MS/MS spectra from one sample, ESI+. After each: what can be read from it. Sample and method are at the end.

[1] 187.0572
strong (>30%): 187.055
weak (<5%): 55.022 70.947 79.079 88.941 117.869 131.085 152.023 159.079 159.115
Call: No confident formula. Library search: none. Retention time: 39 s.

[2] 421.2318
strong (>30%): 321.142 [C12H27NaO6P+] 421.231 [precursor]
medium (5-30%): 119.027 146.981 [C2H5NaO4P+] 178.117 203.044 [C6H13NaO4P+] 211.240 [C15H31+] 221.055 249.835 402.761
Call: Tentatively Tri(butoxyethyl)phosphate, CCCCOCCOP(=O)(OCCOCCCC)OCCOCCCC or a related isomer (C18H39O7P, [M+Na]+). Class: Organic phosphoric acids and derivatives. Estimated probability 0.60. Retention time: 50 s.
Ranked candidates for C18H39O7P [M+Na]+: 0.47 Tri(butoxyethyl)phosphate, CCCCOCCOP(=O)(OCCOCCCC)OCCOCCCC; 0.53 not listed

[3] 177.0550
strong (>30%): 149.022 [C8H5O3+ loss of C2H4] 177.053 [precursor]
medium (5-30%): 131.085 149.095 159.079 167.021
weak (<5%): 135.079 149.989 153.936
Call: Tentatively Monoethyl phthalate, CCOC(=O)c1ccccc1C(=O)O or a related isomer (C10H10O4, [M+H-H2O]+). Estimated probability 0.65. Retention time: 96 s.
Ranked candidates for C10H10O4 [M+H-H2O]+: 0.40 Monoethyl phthalate, CCOC(=O)c1ccccc1C(=O)O; 0.60 not listed

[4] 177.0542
strong (>30%): 149.023 [C8H5O3+ loss of C2H4] 177.053 [precursor]
medium (5-30%): 131.085 135.079 149.059 [C9H9O2+ loss of CO] 149.095 153.935 159.078 159.116 167.021
Call: Tentatively Monoethyl phthalate, CCOC(=O)c1ccccc1C(=O)O or a related isomer (C10H10O4, [M+H-H2O]+). Estimated probability 0.64. Retention time: 162 s.
Ranked candidates for C10H10O4 [M+H-H2O]+: 0.40 Monoethyl phthalate, CCOC(=O)c1ccccc1C(=O)O; 0.60 not listed

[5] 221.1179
strong (>30%): 165.054 [C9H9O3+ loss of C4H8] 221.115 [precursor]
medium (5-30%): 161.096 [C11H13O+ loss of C2H4O2] 175.110 [C12H15O+ loss of CH2O2] 179.106 [C11H15O2+ loss of C2H2O] 203.107
weak (<5%): 90.977 175.146 193.121 [C12H17O2+ loss of CO] 203.069
Call: Ion C13H17O3+, likely [M+H]+ of C13H16O3; structure open. Estimated probability 0.78. Retention time: 178 s.

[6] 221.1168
strong (>30%): 165.054 [C9H9O3+ loss of C4H8] 179.106 [C11H15O2+ loss of C2H2O] 221.115 [precursor]
medium (5-30%): 161.095 [C11H13O+ loss of C2H4O2] 175.111 [C12H15O+ loss of CH2O2] 193.084 [C11H13O3+ loss of C2H4] 193.122 [C12H17O2+ loss of CO] 203.106 [C13H15O2+ loss of H2O]
weak (<5%): 67.974 175.075 [C11H11O2+ loss of C2H6O]
Call: Ion C13H17O3+, likely [M+H]+ of C13H16O3; structure open. Estimated probability 0.78. Retention time: 203 s.

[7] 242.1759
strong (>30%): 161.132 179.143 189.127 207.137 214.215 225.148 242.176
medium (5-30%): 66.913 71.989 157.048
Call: Precursor loses NH3 to 225.148, H2O + NH3 to 207.137. No confident formula. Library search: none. Retention time: 344 s.

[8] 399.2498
strong (>30%): 199.072 [C6H16O5P+]
medium (5-30%): 57.070 [C4H9+ (*CCCC)] 83.085 [C6H11+] 98.984 [H4O4P+] 101.095 [C6H13O+ (*CCOCCCC)] 124.999 [C2H6O4P+] 135.885 143.010 [C2H8O5P+] 204.821 299.159 [C12H28O6P+ (*OP(=O)(OCCOCCCC)OCCOCCCC)]
Call: Likely Tri(butoxyethyl)phosphate, CCCCOCCOP(=O)(OCCOCCCC)OCCOCCCC (C18H39O7P, [M+H]+). Estimated probability 0.87. Retention time: 352 s.
Ranked candidates for C18H39O7P [M+H]+: 0.87 Tri(butoxyethyl)phosphate, CCCCOCCOP(=O)(OCCOCCCC)OCCOCCCC; 0.13 not listed

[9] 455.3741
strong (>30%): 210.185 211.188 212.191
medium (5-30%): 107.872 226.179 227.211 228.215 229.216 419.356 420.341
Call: Tentative composition C26H49N2O4+. The selected precursor is its M+2 isotope peak. Retention time: 535 s.

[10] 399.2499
strong (>30%): 101.095 [C6H13O+ (*CCOCCCC)] 199.072 [C6H16O5P+]
medium (5-30%): 57.070 [C4H9+ (*CCCC)] 83.085 [C6H11+] 98.984 [H4O4P+] 125.000 [C2H6O4P+] 142.122 143.010 [C2H8O5P+] 299.161 [C12H28O6P+ (*OP(=O)(OCCOCCCC)OCCOCCCC)] 315.156 [C12H28O7P+ loss of C6H12]
Call: Likely Tri(butoxyethyl)phosphate, CCCCOCCOP(=O)(OCCOCCCC)OCCOCCCC (C18H39O7P, [M+H]+). Class: Organic phosphoric acids and derivatives. Estimated probability 0.87. Retention time: 704 s.
Ranked candidates for C18H39O7P [M+H]+: 0.87 Tri(butoxyethyl)phosphate, CCCCOCCOP(=O)(OCCOCCCC)OCCOCCCC; 0.13 not listed

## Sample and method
Source given for the study: environmental samples
MS platform: Q Exactive
Study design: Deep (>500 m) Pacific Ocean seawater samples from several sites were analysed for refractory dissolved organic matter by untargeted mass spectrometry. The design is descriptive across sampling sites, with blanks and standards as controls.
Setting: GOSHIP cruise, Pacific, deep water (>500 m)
Material: deep seawater dissolved organic matter
Data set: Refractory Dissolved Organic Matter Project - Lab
Tags: dissolved organic matter
